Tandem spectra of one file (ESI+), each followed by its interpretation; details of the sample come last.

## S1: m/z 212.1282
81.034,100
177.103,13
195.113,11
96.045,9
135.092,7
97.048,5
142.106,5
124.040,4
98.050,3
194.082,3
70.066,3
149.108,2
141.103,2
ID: By mass alone: 135.092 C8H11N2+, 96.045 C5H6NO+, 81.034 C5H5O+. Formula candidates: C11H18NO3+ 0.37. tR 6.9 min.

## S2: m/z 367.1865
158.118,100 "C8H16NO2+"
332.114,43
206.082,29 "C11H12NO3+"
349.140,28
70.066,26 "C4H8N+"
153.055,19 "C8H9O3+"
86.097,18 "C5H12N+"
123.045,15 "C7H7O2+"
156.077,14
350.124,13
235.072,12 "C11H11N2O4+"
227.140,12 "C11H19N2O3+"
110.072,11
192.065,8 "C10H10NO3+"
120.081,8 "C8H10N+"
116.071,8 "C5H10NO2+"
72.082,8 "C4H10N+"
112.113,8 "C7H14N+"
350.171,7
321.146,7 "C16H21N2O5+ (loss of C2H6O)"
81.034,7 "C5H5O+"
132.082,6 "C9H10N+"
ID: C18H27N2O6+; most likely C18H26N2O6 as [M+H]+. No structure assigned. tR 6.9 min.

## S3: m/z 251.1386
251.140,100 "C13H19N2O3+ (precursor)"
233.045,13
233.130,11 "C13H17N2O2+ (loss of H2O)"
210.113,9 "C11H16NO3+ (loss of C2H3N)"
206.082,6 "C11H12NO3+ (loss of C2H7N)"
206.118,5 "C12H16NO2+ (loss of CH3NO)"
140.108,5 "C8H14NO+"
234.076,5
234.112,4
122.060,4 "C7H8NO+"
70.066,3 "C4H8N+"
138.056,3 "C7H8NO2+"
86.097,3 "C5H12N+"
58.066,3 "C3H8N+"
224.093,3
155.081,3 "C7H11N2O2+ (loss of C6H8O)"
215.119,2 "C13H15N2O+ (loss of 2 H2O)"
205.098,2 "C11H13N2O2+ (loss of C2H6O)"
84.082,2 "C5H10N+"
108.045,2 "C6H6NO+"
223.076,2
138.092,2 "C8H12NO+"
ID: Ion formula probably C13H19N2O3+. tR 6.9 min.

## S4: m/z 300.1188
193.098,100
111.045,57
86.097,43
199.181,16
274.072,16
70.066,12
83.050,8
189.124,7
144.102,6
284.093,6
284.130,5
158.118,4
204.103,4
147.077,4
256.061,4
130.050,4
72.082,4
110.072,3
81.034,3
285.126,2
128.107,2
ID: Formula candidates: C12H18N3O6+ 0.57. If right, neutral C12H17N3O6, [M+H]+. If C12H18N3O6+: fragments: 193.098 C10H13N2O2+, 158.118 C8H16NO2+, 144.102 C7H14NO2+, 111.045 C6H7O2+, 86.097 C5H12N+, 83.050 C5H7O+, 70.066 C4H8N+. tR 6.9 min.

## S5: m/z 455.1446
215.140,100 "C10H19N2O3+"
70.066,95 "C4H8N+"
245.114,49 "C10H17N2O5+"
455.147,24 "C21H24N2NaO8+ (precursor)"
211.145,14 "C11H19N2O2+"
183.150,13 "C10H19N2O+"
227.103,13 "C10H15N2O4+"
183.092,10 "C12H11N2+"
213.124,9 "C10H17N2O3+"
116.071,8 "C5H10NO2+"
86.097,6 "C5H12N+"
169.134,6 "C9H17N2O+"
84.045,6 "C4H6NO+"
340.188,6
72.082,5 "C4H10N+"
183.113,4 "C9H15N2O2+"
226.120,4
110.072,4
195.077,4
311.198,4
213.089,3
241.083,3
ID: Ion formula probably C21H24N2NaO8+. This ion alone may not settle the call. tR 6.9 min.

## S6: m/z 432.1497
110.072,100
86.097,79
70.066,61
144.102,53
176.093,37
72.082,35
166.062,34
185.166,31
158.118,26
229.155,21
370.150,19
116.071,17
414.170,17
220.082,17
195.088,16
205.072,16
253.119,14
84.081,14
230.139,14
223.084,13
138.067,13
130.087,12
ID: By mass alone: 158.118 C8H16NO2+, 144.102 C7H14NO2+, 138.067 C6H8N3O+, 130.087 C6H12NO2+, 116.071 C5H10NO2+, 110.072 C5H8N3+, 86.097 C5H12N+, 84.081 C5H10N+, 72.082 C4H10N+, 70.066 C4H8N+. Often a marker: 110.072 (histidine immonium), 86.097 (leucine or isoleucine immonium), 70.066 (proline immonium); isomers are possible. tR 6.9 min.

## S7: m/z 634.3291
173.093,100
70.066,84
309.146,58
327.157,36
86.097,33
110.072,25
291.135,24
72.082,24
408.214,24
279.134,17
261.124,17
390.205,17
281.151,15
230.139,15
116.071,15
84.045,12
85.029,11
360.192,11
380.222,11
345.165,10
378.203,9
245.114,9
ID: By mass alone: 173.093 C7H13N2O3+, 116.071 C5H10NO2+, 110.072 C5H8N3+, 86.097 C5H12N+, 85.029 C4H5O2+, 84.045 C4H6NO+, 72.082 C4H10N+, 70.066 C4H8N+. Often a marker: 110.072 (histidine immonium), 86.097 (leucine or isoleucine immonium), 70.066 (proline immonium); isomers are possible. Formula candidates: C27H48N5O12+ 0.08. tR 6.9 min.

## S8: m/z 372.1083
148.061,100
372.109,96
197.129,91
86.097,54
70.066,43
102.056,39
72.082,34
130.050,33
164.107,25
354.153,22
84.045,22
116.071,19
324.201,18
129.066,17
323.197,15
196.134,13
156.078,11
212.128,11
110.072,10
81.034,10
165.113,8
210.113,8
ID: By mass alone: 164.107 C10H14NO+, 156.078 C6H10N3O2+, 130.050 C5H8NO3+, 129.066 C5H9N2O2+, 116.071 C5H10NO2+, 102.056 C4H8NO2+, 86.097 C5H12N+, 84.045 C4H6NO+, 81.034 C5H5O+, 72.082 C4H10N+, 70.066 C4H8N+. Often a marker: 86.097 (leucine or isoleucine immonium), 84.045 (glutamate or glutamine fragment), 70.066 (proline immonium); isomers are possible. tR 7.0 min.

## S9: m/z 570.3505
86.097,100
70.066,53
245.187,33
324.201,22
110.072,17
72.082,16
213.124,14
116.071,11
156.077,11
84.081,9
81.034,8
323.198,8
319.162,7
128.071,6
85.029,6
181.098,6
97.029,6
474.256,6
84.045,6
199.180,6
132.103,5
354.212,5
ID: By mass alone: 156.077 C6H10N3O2+, 132.103 C6H14NO2+, 128.071 C6H10NO2+, 116.071 C5H10NO2+, 110.072 C5H8N3+, 97.029 C5H5O2+, 86.097 C5H12N+, 85.029 C4H5O2+, 84.081 C5H10N+, 84.045 C4H6NO+, 81.034 C5H5O+, 72.082 C4H10N+, 70.066 C4H8N+. Often a marker: 110.072 (histidine immonium), 86.097 (leucine or isoleucine immonium), 70.066 (proline immonium); isomers are possible. tR 7.0 min.

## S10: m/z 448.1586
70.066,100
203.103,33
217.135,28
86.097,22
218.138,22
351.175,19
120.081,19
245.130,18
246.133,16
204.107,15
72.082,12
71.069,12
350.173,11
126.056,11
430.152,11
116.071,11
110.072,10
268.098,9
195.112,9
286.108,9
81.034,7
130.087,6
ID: By mass alone: 130.087 C6H12NO2+, 126.056 C6H8NO2+, 120.081 C8H10N+, 116.071 C5H10NO2+, 110.072 C5H8N3+, 86.097 C5H12N+, 81.034 C5H5O+, 72.082 C4H10N+, 70.066 C4H8N+. Often a marker: 120.081 (phenylalanine immonium), 86.097 (leucine or isoleucine immonium), 70.066 (proline immonium); isomers are possible. Formula candidates: C21H23N5NaO5+ 0.30. tR 7.0 min.

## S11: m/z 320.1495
320.151,100 "C17H22NO5+ (precursor)"
288.124,29 "C16H18NO4+ (loss of CH4O)"
302.141,10
70.066,10 "C4H8N+"
274.130,8
96.045,6 "C5H6NO+"
128.071,5 "C6H10NO2+"
270.113,5 "C16H16NO3+ (loss of CH6O2)"
176.071,4 "C10H10NO2+"
166.054,4
86.097,3 "C5H12N+"
195.086,3
302.103,3
232.097,3 "C13H14NO3+ (loss of C4H8O2)"
116.071,3 "C5H10NO2+"
194.082,3 "C10H12NO3+"
233.106,2
303.141,2
245.092,2
289.128,2
81.034,2 "C5H5O+"
110.072,1
ID: C17H22NO5+; most likely C17H21NO5 as [M+H]+. No structure assigned. tR 7.0 min.

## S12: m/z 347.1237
347.125,100 "C17H19N2O6+ (precursor)"
311.105,46
329.120,34
123.056,24 "C6H7N2O+"
86.097,23 "C5H12N+"
70.066,22 "C4H8N+"
159.101,19
301.121,18
220.121,16 "C12H16N2O2+•"
188.092,15 "C8H14NO4+"
261.124,15 "C14H17N2O3+ (loss of C3H2O3)"
225.160,14
72.082,11 "C4H10N+"
116.071,11 "C5H10NO2+"
158.098,10 "C11H12N+"
110.072,10
221.129,10
84.082,9 "C5H10N+"
261.061,9
81.034,8 "C5H5O+"
111.045,8 "C6H7O2+"
244.097,7 "C14H14NO3+"
ID: Ion formula probably C17H19N2O6+. This scan alone may not settle the call. tR 7.0 min.

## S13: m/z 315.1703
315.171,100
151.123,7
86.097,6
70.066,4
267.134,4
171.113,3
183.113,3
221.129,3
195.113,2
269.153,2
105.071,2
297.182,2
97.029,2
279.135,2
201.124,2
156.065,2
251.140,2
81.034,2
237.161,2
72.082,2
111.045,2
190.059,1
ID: Formula candidates: C18H23N2O3+ 0.53. If right, neutral C18H22N2O3, [M+H]+. If C18H23N2O3+: fragments: 251.140 C13H19N2O3+, 221.129 C12H17N2O2+, 201.124 C9H17N2O3+, 195.113 C10H15N2O2+, 183.113 C9H15N2O2+, 171.113 C8H15N2O2+, 156.065 C7H10NO3+, 151.123 C9H15N2+, 111.045 C6H7O2+, 105.071 C8H9+, 97.029 C5H5O2+, 86.097 C5H12N+, 81.034 C5H5O+, 72.082 C4H10N+, 70.066 C4H8N+. tR 7.1 min.

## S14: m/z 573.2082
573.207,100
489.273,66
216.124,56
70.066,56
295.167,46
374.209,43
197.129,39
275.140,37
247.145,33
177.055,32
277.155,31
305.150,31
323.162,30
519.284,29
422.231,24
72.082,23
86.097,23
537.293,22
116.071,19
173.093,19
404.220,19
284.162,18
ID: By mass alone: 173.093 C7H13N2O3+, 116.071 C5H10NO2+, 86.097 C5H12N+, 72.082 C4H10N+, 70.066 C4H8N+. Often a marker: 86.097 (leucine or isoleucine immonium), 70.066 (proline immonium); isomers are possible. tR 7.1 min.

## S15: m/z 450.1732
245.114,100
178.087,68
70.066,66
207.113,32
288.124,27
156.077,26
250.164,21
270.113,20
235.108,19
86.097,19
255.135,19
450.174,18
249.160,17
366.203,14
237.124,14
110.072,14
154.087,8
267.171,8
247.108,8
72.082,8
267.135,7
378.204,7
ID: By mass alone: 156.077 C6H10N3O2+, 154.087 C8H12NO2+, 110.072 C5H8N3+, 86.097 C5H12N+, 72.082 C4H10N+, 70.066 C4H8N+. Often a marker: 86.097 (leucine or isoleucine immonium), 70.066 (proline immonium); isomers are possible. Formula candidates: C18H24N7O7+ 0.15. tR 7.1 min.

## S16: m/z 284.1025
227.082,100 "C13H11N2O2+ (loss of C2H3NO)"
209.072,68 "C13H9N2O+ (loss of C2H5NO2)"
284.103,35 "C15H14N3O3+ (precursor)"
266.140,19
177.103,12
195.113,10
225.124,9
86.097,8
267.136,7
137.060,7 "C8H9O2+"
266.104,7
70.066,6 "C4H8N+"
228.085,5
141.092,4
72.082,4
112.040,4
207.114,3
210.075,3
196.098,3
238.109,3
113.043,3
144.103,3
ID: Ion formula probably C15H14N3O3+. tR 7.1 min.

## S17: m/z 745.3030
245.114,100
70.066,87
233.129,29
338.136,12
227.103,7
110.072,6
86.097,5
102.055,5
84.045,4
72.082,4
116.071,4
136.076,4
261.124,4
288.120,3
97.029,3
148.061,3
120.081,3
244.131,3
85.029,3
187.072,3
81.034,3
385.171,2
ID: By mass alone: 110.072 C5H8N3+, 70.066 C4H8N+. Often a marker: 70.066 (proline immonium); isomers are possible. Formula candidates: C33H49N2O17+ 0.25. tR 7.1 min.

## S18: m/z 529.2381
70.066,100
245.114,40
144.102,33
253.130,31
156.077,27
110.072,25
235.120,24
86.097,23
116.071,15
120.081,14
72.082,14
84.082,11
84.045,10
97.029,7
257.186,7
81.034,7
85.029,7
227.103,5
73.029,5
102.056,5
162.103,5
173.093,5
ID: By mass alone: 156.077 C6H10N3O2+, 144.102 C7H14NO2+, 120.081 C8H10N+, 116.071 C5H10NO2+, 110.072 C5H8N3+, 97.029 C5H5O2+, 86.097 C5H12N+, 85.029 C4H5O2+, 84.082 C5H10N+, 84.045 C4H6NO+, 81.034 C5H5O+, 73.029 C3H5O2+, 72.082 C4H10N+, 70.066 C4H8N+. Often a marker: 110.072 (histidine immonium), 86.097 (leucine or isoleucine immonium), 70.066 (proline immonium); isomers are possible. tR 7.1 min.

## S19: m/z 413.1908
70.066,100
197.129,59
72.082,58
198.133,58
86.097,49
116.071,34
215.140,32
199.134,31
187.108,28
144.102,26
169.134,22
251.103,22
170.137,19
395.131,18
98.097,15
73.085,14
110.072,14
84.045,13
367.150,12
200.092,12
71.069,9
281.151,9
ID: Neutral losses: C2H6O to 367.150. By mass alone: 144.102 C7H14NO2+, 116.071 C5H10NO2+, 110.072 C5H8N3+, 98.097 C6H12N+, 86.097 C5H12N+, 84.045 C4H6NO+, 72.082 C4H10N+, 70.066 C4H8N+. Often a marker: 86.097 (leucine or isoleucine immonium), 70.066 (proline immonium); isomers are possible. Formula candidates: C19H29N2O8+ 0.11. tR 7.1 min.

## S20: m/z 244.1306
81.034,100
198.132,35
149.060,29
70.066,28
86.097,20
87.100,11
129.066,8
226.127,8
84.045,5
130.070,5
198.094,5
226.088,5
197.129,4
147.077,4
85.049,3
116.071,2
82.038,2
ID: By mass alone: 129.066 C5H9N2O2+, 86.097 C5H12N+, 84.045 C4H6NO+, 81.034 C5H5O+, 70.066 C4H8N+. Often a marker: 86.097 (leucine or isoleucine immonium), 70.066 (proline immonium); isomers are possible. tR 7.1 min.

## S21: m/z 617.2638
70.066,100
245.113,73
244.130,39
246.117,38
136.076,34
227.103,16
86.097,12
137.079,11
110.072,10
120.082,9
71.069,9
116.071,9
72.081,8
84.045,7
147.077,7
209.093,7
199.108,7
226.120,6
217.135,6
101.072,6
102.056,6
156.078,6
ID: By mass alone: 156.078 C6H10N3O2+, 147.077 C5H11N2O3+, 136.076 C8H10NO+, 120.082 C8H10N+, 116.071 C5H10NO2+, 110.072 C5H8N3+, 102.056 C4H8NO2+, 101.072 C4H9N2O+, 86.097 C5H12N+, 84.045 C4H6NO+, 72.081 C4H10N+, 70.066 C4H8N+. Often a marker: 136.076 (tyrosine immonium), 70.066 (proline immonium); isomers are possible. tR 7.1 min.

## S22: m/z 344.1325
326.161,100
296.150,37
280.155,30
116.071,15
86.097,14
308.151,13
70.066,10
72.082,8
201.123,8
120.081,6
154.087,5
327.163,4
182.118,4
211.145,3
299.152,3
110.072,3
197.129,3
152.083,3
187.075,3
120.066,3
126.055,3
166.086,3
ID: By mass alone: 120.081 C8H10N+, 116.071 C5H10NO2+, 86.097 C5H12N+, 72.082 C4H10N+, 70.066 C4H8N+. tR 7.1 min.

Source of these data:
Source given for the study: cereal vinegar sediment (food)
Mass spectrometer: Q Exactive HF-X
Material: cereal vinegar sediment
Extract: 80% methanol
Method: positive mode, HSS T3, Q Exactive HF-X
Dataset: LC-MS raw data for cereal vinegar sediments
